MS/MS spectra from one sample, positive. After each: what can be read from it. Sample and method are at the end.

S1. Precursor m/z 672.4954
**MAJOR [above 50% of base peak]** 285.2419 [C17H33O3+]	672.4944 [precursor]
**MODERATE [15-50%]** 388.2601 [C20H39NO4P+]	531.4756 [C35H63O3+]
**MINOR [below 15%]** 283.2241	290.2823	311.2575 [C19H35O3+]	362.2442 [C18H37NO4P+]	408.2493 [C19H39NO6P+]	654.4824 [C37H69NO6P+ (loss of H2O)]
Annotation: Tentatively the lipid PE O-32:3 (C37H70NO7P, [M+H]+). Eluted at 362 s.

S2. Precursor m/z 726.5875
**MAJOR [above 50% of base peak]** 546.5215 [C36H68NO2+]	585.4844	708.5724 [C42H78NO7+ (loss of H2O)]
**MODERATE [15-50%]** 262.2516 [C18H32N+]	339.2870 [C21H39O3+]	388.2605	564.5327 [C36H70NO3+]
**MINOR [below 15%]** 528.5125 [C36H66NO+]	600.5007	667.4921
Annotation: Tentatively the lipid HexCer 36:2;O2 (C42H79NO8, [M+H]+). Eluted at 362 s.

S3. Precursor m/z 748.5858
**MAJOR [above 50% of base peak]** 563.5370 [C37H71O3+]
**MODERATE [15-50%]** 184.0734 [C5H15NO4P+]
**MINOR [below 15%]** 339.2903	340.2940	341.2927	362.2428	385.2742	386.2778	387.2807	607.5037 [C34H72O6P+]
Annotation: Best ion formula, uncertain: C41H83NO8P+. Likely class: Glycerophospholipids. Eluted at 363 s.

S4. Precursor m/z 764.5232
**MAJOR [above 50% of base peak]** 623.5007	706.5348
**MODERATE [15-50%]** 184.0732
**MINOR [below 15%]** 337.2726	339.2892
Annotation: Ion formula C43H75NO8P+; adduct and structure open. Eluted at 363 s.

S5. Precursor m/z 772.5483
**MAJOR [above 50% of base peak]** 339.2889 [C21H39O3+]	772.5450 [precursor]
**MINOR [below 15%]** 336.2885 [C21H38NO2+]	385.2717	388.2599	434.2671 [C21H41NO6P+]	506.2890 [C24H45NO8P+]	587.5409 [C39H71O3+]	631.5070	754.5315
Annotation: Tentatively the lipid PS O-36:3 (C42H78NO9P, [M+H]+). Eluted at 363 s.

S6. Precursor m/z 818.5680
**MAJOR [above 50% of base peak]** 818.5634 [precursor]
**MODERATE [15-50%]** 184.0724 [C5H15NO4P+]
**MINOR [below 15%]** 264.2667 [C18H34N+]	339.2845	599.5089	633.5601	638.6060	656.6199	738.6252	760.5822
Annotation: Best ion formula, uncertain: C47H81NO8P+. This scan alone may not settle the call. Eluted at 364 s.

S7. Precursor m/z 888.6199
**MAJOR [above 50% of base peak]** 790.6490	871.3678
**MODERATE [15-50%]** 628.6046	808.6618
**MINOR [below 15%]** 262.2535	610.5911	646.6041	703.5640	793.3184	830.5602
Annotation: Ion formula C48H90NO11S+; adduct and structure open. Eluted at 364 s.

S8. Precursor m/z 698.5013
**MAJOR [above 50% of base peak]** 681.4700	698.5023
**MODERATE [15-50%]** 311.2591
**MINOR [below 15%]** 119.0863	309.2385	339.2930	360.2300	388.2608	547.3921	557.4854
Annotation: Tentatively the lipid PE O-34:5 (C39H70NO7P, [M+H]+). What was isolated is the M+2 isotope of that ion. Eluted at 365 s.

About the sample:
Organism or sample type: Mus musculus
Material: sciatic nerve
Enos background: +/+
Genotype: db/m
Health: control
Title: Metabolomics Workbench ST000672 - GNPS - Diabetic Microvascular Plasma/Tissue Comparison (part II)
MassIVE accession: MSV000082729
